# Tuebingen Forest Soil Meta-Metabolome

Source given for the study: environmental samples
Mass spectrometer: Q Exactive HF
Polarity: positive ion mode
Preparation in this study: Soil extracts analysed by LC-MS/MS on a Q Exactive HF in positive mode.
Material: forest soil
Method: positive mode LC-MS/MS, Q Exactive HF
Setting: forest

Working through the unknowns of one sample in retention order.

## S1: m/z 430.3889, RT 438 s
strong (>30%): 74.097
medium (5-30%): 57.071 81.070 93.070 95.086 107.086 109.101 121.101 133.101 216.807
Ion formula probably C25H52NO4+. The call may need more than this one scan.
Peak assignments: m/z 57.071 C4H9+; m/z 74.097 C4H12N+; m/z 81.070 C6H9+; m/z 93.070 C7H9+; m/z 95.086 C7H11+; m/z 107.086 C8H11+; m/z 109.101 C8H13+
Candidates for C25H52NO4 [M]+, with the chance of each: 0.23 bis(2-hydroxyethyl)-methyl-(2-octadecanoyloxyethyl)azanium, CCCCCCCCCCCCCCCCCC(=O)OCC[N+](C)(CCO)CCO; 0.77 none of these

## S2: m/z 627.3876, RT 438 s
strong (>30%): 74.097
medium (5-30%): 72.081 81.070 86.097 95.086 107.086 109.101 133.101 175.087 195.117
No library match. Formula: undetermined. Low-mass fragments fit 109.101 C8H13+, 107.086 C8H11+, 95.086 C7H11+, 86.097 C5H12N+, 81.070 C6H9+, 74.097 C4H12N+.

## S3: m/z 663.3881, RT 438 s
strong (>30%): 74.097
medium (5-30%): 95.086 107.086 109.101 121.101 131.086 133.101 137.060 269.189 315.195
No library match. Formula: undetermined. Low-mass fragments fit 109.101 C8H13+, 107.086 C8H11+, 95.086 C7H11+, 74.097 C4H12N+.

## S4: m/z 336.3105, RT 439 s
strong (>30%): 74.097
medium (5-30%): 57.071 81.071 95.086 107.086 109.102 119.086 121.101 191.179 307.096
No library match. Formula: undetermined. Low-mass fragments fit 119.086 C9H11+, 109.102 C8H13+, 107.086 C8H11+, 95.086 C7H11+.

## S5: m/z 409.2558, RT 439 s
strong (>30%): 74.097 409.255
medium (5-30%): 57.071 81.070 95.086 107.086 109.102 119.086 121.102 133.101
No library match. Formula: undetermined. Low-mass fragments fit 119.086 C9H11+, 109.102 C8H13+, 107.086 C8H11+, 95.086 C7H11+, 81.070 C6H9+.

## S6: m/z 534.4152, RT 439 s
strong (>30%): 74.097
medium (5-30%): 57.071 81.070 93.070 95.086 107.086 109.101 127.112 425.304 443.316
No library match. Candidate ion formulas, none certain: C32H56NO5+ 0.52. Under C32H56NO5+: main product ions: 127.112 C8H15O+, 109.101 C8H13+, 107.086 C8H11+, 95.086 C7H11+, 93.070 C7H9+, 81.070 C6H9+, 57.071 C4H9+.

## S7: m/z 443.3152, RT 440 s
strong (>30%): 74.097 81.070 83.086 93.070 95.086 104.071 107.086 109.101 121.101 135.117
Ion formula probably C28H43O4+.
Peak assignments: m/z 81.070 C6H9+; m/z 83.086 C6H11+; m/z 93.070 C7H9+; m/z 95.086 C7H11+; m/z 107.086 C8H11+; m/z 109.101 C8H13+

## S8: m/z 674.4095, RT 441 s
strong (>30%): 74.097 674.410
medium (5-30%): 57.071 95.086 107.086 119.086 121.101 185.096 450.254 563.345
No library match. Candidate ion formulas, none certain: C34H60NO12+ 0.34. Low-mass fragments fit 119.086 C9H11+, 107.086 C8H11+, 95.086 C7H11+, 74.097 C4H12N+.

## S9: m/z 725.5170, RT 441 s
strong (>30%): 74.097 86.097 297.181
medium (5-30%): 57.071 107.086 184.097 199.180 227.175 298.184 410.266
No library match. Formula: undetermined. Low-mass fragments fit 107.086 C8H11+, 86.097 C5H12N+.

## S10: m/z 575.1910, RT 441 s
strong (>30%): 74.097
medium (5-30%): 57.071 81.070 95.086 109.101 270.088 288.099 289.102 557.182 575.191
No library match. Formula: undetermined. Low-mass fragments fit 109.101 C8H13+, 95.086 C7H11+, 81.070 C6H9+, 74.097 C4H12N+.

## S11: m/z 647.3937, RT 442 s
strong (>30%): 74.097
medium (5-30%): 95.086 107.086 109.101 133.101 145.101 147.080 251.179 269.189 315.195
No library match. Formula: undetermined. Low-mass fragments fit 109.101 C8H13+, 107.086 C8H11+, 95.086 C7H11+, 74.097 C4H12N+.

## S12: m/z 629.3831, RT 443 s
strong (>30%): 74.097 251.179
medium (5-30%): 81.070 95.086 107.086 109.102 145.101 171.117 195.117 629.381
The ion is C40H53O6+. This ion alone may not settle the call.
Peak assignments: m/z 81.070 C6H9+; m/z 95.086 C7H11+; m/z 107.086 C8H11+; m/z 109.102 C8H13+; m/z 195.117 C15H15+; m/z 251.179 C19H23+; m/z 629.381 C40H53O6+ precursor

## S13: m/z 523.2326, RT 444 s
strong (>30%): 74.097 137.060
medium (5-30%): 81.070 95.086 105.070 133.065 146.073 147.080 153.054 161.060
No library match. Formula: undetermined. Low-mass fragments fit 153.054 C8H9O3+, 105.070 C8H9+, 95.086 C7H11+, 81.070 C6H9+.

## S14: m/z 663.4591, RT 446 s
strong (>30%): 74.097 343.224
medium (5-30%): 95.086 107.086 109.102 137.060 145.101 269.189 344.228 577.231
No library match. Formula: undetermined. Low-mass fragments fit 109.102 C8H13+, 107.086 C8H11+, 95.086 C7H11+.

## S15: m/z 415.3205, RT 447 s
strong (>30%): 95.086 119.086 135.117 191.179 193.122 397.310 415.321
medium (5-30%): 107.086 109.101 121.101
Ion C27H43O3+, likely [M+H]+ of C27H42O3; structure open.
Peak assignments: m/z 95.086 C7H11+; m/z 107.086 C8H11+; m/z 109.101 C8H13+; m/z 119.086 C9H11+; m/z 191.179 C14H23+; m/z 193.122 C12H17O2+; m/z 397.310 C27H41O2+ (H2O lost); m/z 415.321 C27H43O3+ precursor
